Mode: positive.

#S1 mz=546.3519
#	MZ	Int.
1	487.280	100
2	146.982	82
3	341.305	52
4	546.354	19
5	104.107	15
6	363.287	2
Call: A weak lead: LPC 18:0, C26H54NO7P, [M+Na]+. It comes off at 532 s.
Peak assignments: 546.354 = precursor; 487.280 = C23H45NaO7P+; 341.305 = C21H41O3+; 146.982 = C2H5NaO4P+; 104.107 = C5H14NO+

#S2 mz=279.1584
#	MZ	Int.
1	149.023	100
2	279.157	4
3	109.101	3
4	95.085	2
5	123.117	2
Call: Tentatively Dibutyl phthalate, CCCCOC(=O)c1ccccc1C(=O)OCCCC or a related isomer (C16H22O4, [M+H]+). Likely class: Benzene and substituted derivatives. It comes off at 535 s.
Peak assignments: 279.157 = precursor; 149.023 = C8H5O3+
Ranked candidates for C16H22O4 [M+H]+: Dibutyl phthalate, CCCCOC(=O)c1ccccc1C(=O)OCCCC, p=0.52; Diisobutyl phthalate, CC(C)COC(=O)c1ccccc1C(=O)OCC(C)C, p=0.07; MEHP, CCCCC(CC)COC(=O)c1ccccc1C(=O)O, p=0.05; not listed, p=0.36

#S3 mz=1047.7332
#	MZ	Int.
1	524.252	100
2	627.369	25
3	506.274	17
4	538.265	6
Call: Ion formula C52H109N2O14P2+; adduct and structure open. This scan alone may not settle the call. Much of the strong signal is not assigned to this ion. It comes off at 545 s.

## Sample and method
MS platform: LTQ Velos ETD
Preparation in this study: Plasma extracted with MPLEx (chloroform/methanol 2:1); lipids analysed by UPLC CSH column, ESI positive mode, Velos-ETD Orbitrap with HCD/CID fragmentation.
Run type: pooled QC
Method: LC-MS/MS lipidomics, positive mode
Dataset: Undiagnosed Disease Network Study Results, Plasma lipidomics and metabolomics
